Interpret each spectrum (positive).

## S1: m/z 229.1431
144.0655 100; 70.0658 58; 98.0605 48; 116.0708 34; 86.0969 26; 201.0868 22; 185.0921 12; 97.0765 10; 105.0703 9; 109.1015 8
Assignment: Fragments with one fitting formula: 109.1015 C8H13+, 97.0765 C5H9N2+, 86.0969 C5H12N+. Often a marker: 86.0969 (leucine or isoleucine immonium); isomers are possible. RT 8.5 min.

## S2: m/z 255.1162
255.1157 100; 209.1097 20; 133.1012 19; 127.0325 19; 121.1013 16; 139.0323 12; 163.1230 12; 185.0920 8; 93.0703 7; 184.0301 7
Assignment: Ion formula probably C12H19N2O2S+. RT 8.4 min.
Peak assignments: 93.0703 = C7H9+ | 121.1013 = C9H13+ | 127.0325 = C5H7N2S+ | 133.1012 = C10H13+ | 139.0323 = C6H7N2S+ | 163.1230 = C10H15N2+ | 184.0301 = C7H8N2O2S+• | 255.1157 = C12H19N2O2S+ precursor

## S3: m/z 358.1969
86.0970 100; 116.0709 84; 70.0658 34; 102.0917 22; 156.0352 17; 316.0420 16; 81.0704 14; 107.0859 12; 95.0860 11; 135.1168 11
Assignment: Likely formula C16H27N3O6 ([M+H]+, ion C16H28N3O6+). RT 8.6 min.
Peak assignments: 70.0658 = C4H8N+ | 81.0704 = C6H9+ | 86.0970 = C5H12N+ | 95.0860 = C7H11+ | 102.0917 = C5H12NO+ | 107.0859 = C8H11+ | 116.0709 = C5H10NO2+ | 135.1168 = C10H15+

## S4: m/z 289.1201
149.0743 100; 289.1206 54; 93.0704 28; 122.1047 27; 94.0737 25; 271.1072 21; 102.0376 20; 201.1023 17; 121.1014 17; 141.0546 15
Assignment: Fragments with one fitting formula: 141.0546 C7H9O3+, 121.1014 C9H13+, 93.0704 C7H9+. RT 8.5 min.

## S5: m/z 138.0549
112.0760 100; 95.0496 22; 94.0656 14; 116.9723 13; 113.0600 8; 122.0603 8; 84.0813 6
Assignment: Composition C7H8NO2+; not identified further. Some main peaks are unassigned, so the spectrum may be mixed. RT 8.3 min.

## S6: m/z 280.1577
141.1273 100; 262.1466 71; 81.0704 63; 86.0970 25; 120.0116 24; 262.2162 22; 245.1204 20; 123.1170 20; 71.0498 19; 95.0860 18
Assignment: Tentatively S-(1,4-dihydroxynonan-3-yl)-cysteine, CCCCCC(O)C(CCO)SCC(N)C(=O)O (C12H25NO4S, [M+H]+). RT 8.4 min.
Peak assignments: 71.0498 = C4H7O+ | 81.0704 = C6H9+ | 86.0970 = C5H12N+ | 95.0860 = C7H11+ | 120.0116 = C3H6NO2S+ | 123.1170 = C9H15+ | 141.1273 = C9H17O+ | 245.1204 = C12H21O3S+ | 262.1466 = C12H24NO3S+
Structure candidates for C12H25NO4S [M+H]+, most likely first: S-(1,4-dihydroxynonan-3-yl)-cysteine, CCCCCC(O)C(CCO)SCC(N)C(=O)O: 0.59 | other: 0.41

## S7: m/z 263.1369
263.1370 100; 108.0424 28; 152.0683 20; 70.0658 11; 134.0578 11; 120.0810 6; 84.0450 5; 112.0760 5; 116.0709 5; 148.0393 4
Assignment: Ion formula probably C12H20N2NaO3+. A better scan would help confirm this. RT 8.6 min.
Peak assignments: 70.0658 = C4H8N+ | 84.0450 = C4H6NO+ | 108.0424 = C4H7NNaO+ | 112.0760 = C6H10NO+ | 116.0709 = C5H10NO2+ | 120.0810 = C8H10N+ | 134.0578 = C6H9NNaO+ | 152.0683 = C6H11NNaO2+ | 263.1370 = C12H20N2NaO3+ precursor
Structure candidates for C12H20N2O3 [M+Na]+, most likely first: 1-[1-[1-(2-oxopyrrolidin-1-yl)ethoxy]ethyl]pyrrolidin-2-one, CC(OC(C)N1CCCC1=O)N1CCCC1=O: 0.18 | C=C(C)C(=O)NC(C)OC(C)NC(=O)C(=C)C: 0.04 | other: 0.78

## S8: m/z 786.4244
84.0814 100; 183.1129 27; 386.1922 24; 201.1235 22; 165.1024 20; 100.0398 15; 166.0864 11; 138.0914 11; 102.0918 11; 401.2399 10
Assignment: Fragments with one fitting formula: 166.0864 C9H12NO2+, 165.1024 C9H13N2O+, 138.0914 C8H12NO+, 102.0918 C5H12NO+, 100.0398 C4H6NO2+. RT 8.6 min.

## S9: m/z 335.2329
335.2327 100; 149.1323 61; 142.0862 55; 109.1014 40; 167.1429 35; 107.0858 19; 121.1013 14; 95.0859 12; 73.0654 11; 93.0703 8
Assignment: Likely formula C19H30N2O3 ([M+H]+, ion C19H31N2O3+). RT 8.5 min.
Peak assignments: 73.0654 = C4H9O+ | 93.0703 = C7H9+ | 95.0859 = C7H11+ | 107.0858 = C8H11+ | 109.1014 = C8H13+ | 121.1013 = C9H13+ | 142.0862 = C7H12NO2+ | 149.1323 = C11H17+ | 167.1429 = C11H19O+ | 335.2327 = C19H31N2O3+ precursor

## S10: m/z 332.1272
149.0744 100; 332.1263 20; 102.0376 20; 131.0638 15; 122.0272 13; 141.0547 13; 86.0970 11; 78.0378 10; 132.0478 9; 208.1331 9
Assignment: Formula candidates: C13H22N3O5S+ (score 0.39, explains 79%). Fragments with one fitting formula: 141.0547 C7H9O3+, 86.0970 C5H12N+. RT 8.7 min.

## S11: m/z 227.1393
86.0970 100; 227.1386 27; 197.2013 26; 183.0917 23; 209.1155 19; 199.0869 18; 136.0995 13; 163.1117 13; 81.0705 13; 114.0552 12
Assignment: Likely formula C11H18N2O3 ([M+H]+, ion C11H19N2O3+). Likely class: Carboxylic acids and derivatives. A better scan would help confirm this. RT 8.5 min.
Peak assignments: 81.0705 = C6H9+ | 86.0970 = C5H12N+ | 114.0552 = C5H8NO2+ | 136.0995 = C8H12N2+• | 227.1386 = C11H19N2O3+ precursor
Structure candidates for C11H18N2O3 [M+H]+, most likely first: CC(C)CC1NC(=O)C2C(O)CCN2C1=O: 0.06 | cyclo(L-Leu-L-4-Hyp), CC(C)CC1NC(=O)C2CC(O)CN2C1=O: 0.05 | CC(C)CC1N=C(O)C2CCC(O)N2C1=O: 0.03 | other: 0.86

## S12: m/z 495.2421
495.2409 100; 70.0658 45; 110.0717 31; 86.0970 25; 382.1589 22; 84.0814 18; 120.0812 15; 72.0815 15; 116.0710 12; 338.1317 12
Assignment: Fragments with one fitting formula: 120.0812 C8H10N+, 116.0710 C5H10NO2+, 110.0717 C5H8N3+. Often a marker: 120.0812 (phenylalanine immonium), 110.0717 (histidine immonium); isomers are possible. RT 8.6 min.

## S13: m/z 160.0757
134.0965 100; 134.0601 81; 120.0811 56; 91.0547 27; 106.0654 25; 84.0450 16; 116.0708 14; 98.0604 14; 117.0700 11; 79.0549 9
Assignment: Composition C10H10NO+; not identified further. RT 8.4 min.
Peak assignments: 79.0549 = C6H7+ | 84.0450 = C4H6NO+ | 91.0547 = C7H7+ | 106.0654 = C7H8N+ | 117.0700 = C9H9+ | 134.0601 = C8H8NO+

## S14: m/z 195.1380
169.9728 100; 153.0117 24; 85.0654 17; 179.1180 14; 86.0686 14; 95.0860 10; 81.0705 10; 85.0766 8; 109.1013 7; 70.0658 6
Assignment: Likely formula C12H18O2 ([M+H]+, ion C12H19O2+). Some main peaks are unassigned, so the spectrum may be mixed. RT 8.6 min.

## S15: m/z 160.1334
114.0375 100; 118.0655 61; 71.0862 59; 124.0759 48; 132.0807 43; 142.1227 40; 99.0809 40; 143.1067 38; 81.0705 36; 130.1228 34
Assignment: Composition C8H18NO2+; not identified further. RT 8.7 min.
Peak assignments: 71.0862 = C5H11+ | 81.0705 = C6H9+ | 99.0809 = C6H11O+ | 130.1228 = C7H16NO+ | 142.1227 = C8H16NO+ | 143.1067 = C8H15O2+

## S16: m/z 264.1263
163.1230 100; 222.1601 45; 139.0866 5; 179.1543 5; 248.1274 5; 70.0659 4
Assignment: Ion formula probably C11H22NO4S+. The call may need more than this one scan. Some main peaks are unassigned, so the spectrum may be mixed. RT 8.7 min.

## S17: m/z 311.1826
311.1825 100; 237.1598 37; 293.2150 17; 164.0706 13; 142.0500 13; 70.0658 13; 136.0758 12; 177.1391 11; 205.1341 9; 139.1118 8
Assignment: Fragments with one fitting formula: 139.1118 C9H15O+, 136.0758 C8H10NO+. Often a marker: 136.0758 (tyrosine immonium); isomers are possible. RT 8.6 min.

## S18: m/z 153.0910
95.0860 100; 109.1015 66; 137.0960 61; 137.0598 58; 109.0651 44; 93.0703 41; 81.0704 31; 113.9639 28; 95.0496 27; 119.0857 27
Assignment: Precursor loses CO2 to 109.1015, C2H4O2 to 93.0703. Fragments with one fitting formula: 137.0960 C9H13O+, 137.0598 C8H9O2+, 119.0857 C9H11+, 109.1015 C8H13+, 109.0651 C7H9O+, 95.0860 C7H11+, 95.0496 C6H7O+, 93.0703 C7H9+, 81.0704 C6H9+. RT 8.5 min.

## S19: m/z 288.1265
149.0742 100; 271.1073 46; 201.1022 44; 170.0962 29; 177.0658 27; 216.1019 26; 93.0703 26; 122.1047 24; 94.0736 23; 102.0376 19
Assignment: Fragments with one fitting formula: 170.0962 C12H12N+, 93.0703 C7H9+. RT 8.5 min.

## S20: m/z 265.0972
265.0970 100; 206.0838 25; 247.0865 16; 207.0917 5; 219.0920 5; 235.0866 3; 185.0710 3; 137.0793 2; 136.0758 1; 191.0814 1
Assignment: Likely Perlolyrine, OCc1ccc(-c2nccc3c2[nH]c2ccccc23)o1 (C16H12N2O2, [M+H]+). RT 8.4 min.
Peak assignments: 185.0710 = C11H9N2O+ | 206.0838 = C14H10N2+• | 207.0917 = C14H11N2+ | 219.0920 = C15H11N2+ | 235.0866 = C15H11N2O+ | 247.0865 = C16H11N2O+ | 265.0970 = C16H13N2O2+ precursor
Structure candidates for C16H12N2O2 [M+H]+, most likely first: Perlolyrine, OCc1ccc(-c2nccc3c2[nH]c2ccccc23)o1: 0.73 | other: 0.27

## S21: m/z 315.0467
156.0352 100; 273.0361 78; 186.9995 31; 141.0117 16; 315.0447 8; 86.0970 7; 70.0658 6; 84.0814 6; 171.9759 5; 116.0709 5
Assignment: Formula candidates: C12H15N2O4S2+ (score 0.75, explains 80%). If right, neutral C12H14N2O4S2, [M+H]+. If C12H15N2O4S2+: assigned ions: 273.0361 C10H13N2O3S2+, 186.9995 C6H7N2OS2+, 141.0117 C5H5N2OS+, 116.0709 C5H10NO2+, 84.0814 C5H10N+, 70.0658 C4H8N+. Precursor loses C2H2O to 273.0361. RT 8.5 min.

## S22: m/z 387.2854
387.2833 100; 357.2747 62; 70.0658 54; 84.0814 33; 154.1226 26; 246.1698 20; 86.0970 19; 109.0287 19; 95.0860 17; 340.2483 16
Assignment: Precursor loses CH2O to 357.2747. Fragments with one fitting formula: 154.1226 C9H16NO+, 109.0287 C6H5O2+, 95.0860 C7H11+, 86.0970 C5H12N+. Often a marker: 86.0970 (leucine or isoleucine immonium); isomers are possible. RT 8.4 min.

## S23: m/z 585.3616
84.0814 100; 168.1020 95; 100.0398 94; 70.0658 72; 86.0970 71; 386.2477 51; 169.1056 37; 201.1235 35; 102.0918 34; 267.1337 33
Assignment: Likely dehydroxynocardamine, O=C1CCC(O)=NCCCCCN=C(O)CCC(O)=NCCCCCN(O)C(=O)CCC(O)=NCCCCCN1O (C27H48N6O8, [M+H]+). RT 8.5 min.
Peak assignments: 70.0658 = C4H8N+ | 84.0814 = C5H10N+ | 86.0970 = C5H12N+ | 100.0398 = C4H6NO2+ | 102.0918 = C5H12NO+ | 168.1020 = C9H14NO2+ | 201.1235 = C9H17N2O3+ | 267.1337 = C13H19N2O4+
Structure candidates for C27H48N6O8 [M+H]+, most likely first: dehydroxynocardamine, O=C1CCC(O)=NCCCCCN=C(O)CCC(O)=NCCCCCN(O)C(=O)CCC(O)=NCCCCCN1O: 0.76 | O=C1CCC(=O)NCCCCCN(O)C(=O)CCC(=O)NCCCCCNC(=O)CCC(=O)N(O)CCCCCN1 (in silico): 0.05 | other: 0.19

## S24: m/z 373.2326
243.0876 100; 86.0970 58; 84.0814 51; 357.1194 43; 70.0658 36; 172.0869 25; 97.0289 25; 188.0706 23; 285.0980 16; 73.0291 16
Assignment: Fragments with one fitting formula: 172.0869 C10H10N3+, 97.0289 C5H5O2+. RT 8.4 min.

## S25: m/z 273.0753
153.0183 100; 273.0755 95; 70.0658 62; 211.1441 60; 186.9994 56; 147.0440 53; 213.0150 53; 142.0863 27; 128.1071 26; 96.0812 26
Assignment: Fragments with one fitting formula: 142.0863 C7H12NO2+, 128.1071 C7H14NO+, 96.0812 C6H10N+. RT 8.6 min.

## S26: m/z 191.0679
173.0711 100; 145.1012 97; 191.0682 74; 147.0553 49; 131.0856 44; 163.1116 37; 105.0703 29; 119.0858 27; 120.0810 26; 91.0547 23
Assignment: Fragments with one fitting formula: 119.0858 C9H11+, 105.0703 C8H9+, 91.0547 C7H7+. Often a marker: 91.0547 (benzyl or tropylium); isomers are possible. RT 8.4 min.

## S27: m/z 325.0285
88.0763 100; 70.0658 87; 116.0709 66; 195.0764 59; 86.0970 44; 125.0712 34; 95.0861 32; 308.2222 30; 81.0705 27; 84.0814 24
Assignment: Likely formula C11H14N2O4S2 ([M+Na]+, ion C11H14N2NaO4S2+). Another ion of the same compound would help confirm this. RT 8.7 min.
Peak assignments: 70.0658 = C4H8N+ | 81.0705 = C6H9+ | 84.0814 = C5H10N+ | 86.0970 = C5H12N+ | 88.0763 = C4H10NO+ | 95.0861 = C7H11+ | 116.0709 = C5H10NO2+ | 125.0712 = C6H9N2O+ | 195.0764 = C9H11N2O3+

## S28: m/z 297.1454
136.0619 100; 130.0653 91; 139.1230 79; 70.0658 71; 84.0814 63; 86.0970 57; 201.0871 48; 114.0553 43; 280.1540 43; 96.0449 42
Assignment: Fragments with one fitting formula: 139.1230 C8H15N2+, 136.0619 C5H6N5+, 130.0653 C9H8N+, 114.0553 C5H8NO2+, 96.0449 C5H6NO+, 86.0970 C5H12N+. Often a marker: 136.0619 (protonated adenine), 130.0653 (indole methylene), 86.0970 (leucine or isoleucine immonium); isomers are possible. RT 8.4 min.

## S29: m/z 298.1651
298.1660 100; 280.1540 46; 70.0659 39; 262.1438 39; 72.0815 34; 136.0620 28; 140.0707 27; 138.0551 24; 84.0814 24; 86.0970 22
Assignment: Ion formula probably C15H24NO5+. The call may need more than this one scan. RT 8.7 min.
Peak assignments: 70.0659 = C4H8N+ | 72.0815 = C4H10N+ | 84.0814 = C5H10N+ | 86.0970 = C5H12N+ | 138.0551 = C7H8NO2+ | 140.0707 = C7H10NO2+ | 262.1438 = C15H20NO3+ | 280.1540 = C15H22NO4+ | 298.1660 = C15H24NO5+ precursor

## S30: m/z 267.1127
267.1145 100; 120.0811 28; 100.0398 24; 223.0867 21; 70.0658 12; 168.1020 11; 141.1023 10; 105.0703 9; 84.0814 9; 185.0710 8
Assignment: Likely formula C16H14N2O2 ([M+H]+, ion C16H15N2O2+). RT 8.4 min.
Peak assignments: 70.0658 = C4H8N+ | 100.0398 = C4H6NO2+ | 105.0703 = C8H9+ | 120.0811 = C8H10N+ | 185.0710 = C11H9N2O+ | 223.0867 = C14H11N2O+ | 267.1145 = C16H15N2O2+ precursor

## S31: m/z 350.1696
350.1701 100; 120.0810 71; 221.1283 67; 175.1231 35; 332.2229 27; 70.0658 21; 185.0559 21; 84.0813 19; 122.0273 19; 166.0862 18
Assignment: Precursor loses C5H7NO3 to 221.1283. Fragments with one fitting formula: 120.0810 C8H10N+, 84.0813 C5H10N+. Often a marker: 120.0810 (phenylalanine immonium), 84.0813 (lysine or pipecolate immonium); isomers are possible. RT 8.6 min.

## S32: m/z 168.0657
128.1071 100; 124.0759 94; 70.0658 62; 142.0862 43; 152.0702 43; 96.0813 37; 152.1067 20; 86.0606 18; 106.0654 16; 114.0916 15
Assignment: Likely formula C8H9NO3 ([M+H]+, ion C8H10NO3+). RT 8.5 min.

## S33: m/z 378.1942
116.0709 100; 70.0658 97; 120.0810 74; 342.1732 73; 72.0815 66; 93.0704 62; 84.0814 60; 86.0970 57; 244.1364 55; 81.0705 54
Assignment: Precursor loses 2 H2O to 342.1732. Fragments with one fitting formula: 120.0810 C8H10N+, 116.0709 C5H10NO2+, 93.0704 C7H9+, 86.0970 C5H12N+. Often a marker: 120.0810 (phenylalanine immonium), 86.0970 (leucine or isoleucine immonium); isomers are possible. RT 8.5 min.

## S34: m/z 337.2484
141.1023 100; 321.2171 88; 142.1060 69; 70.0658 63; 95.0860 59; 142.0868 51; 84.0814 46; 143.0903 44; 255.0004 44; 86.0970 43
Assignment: Fragments with one fitting formula: 142.0868 C7H12NO2+, 141.1023 C7H13N2O+, 95.0860 C7H11+, 86.0970 C5H12N+. Often a marker: 86.0970 (leucine or isoleucine immonium); isomers are possible. RT 8.6 min.

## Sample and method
Species: Streptomyces clavuligerus
Study design: Streptomyces clavuligerus wild type and strains overexpressing frr, rpsL or rpsL variants (K88E, L90K, R94G) were grown on solid media and extracted with methanol or ethyl acetate. Untargeted LC-MS/MS and molecular networking were used to find specialized metabolites, including ones from silent gene clusters.
Genotype: wild type
Strain: ATCC 27064
Data set: Streptomyces clavuligerus Lab
Repository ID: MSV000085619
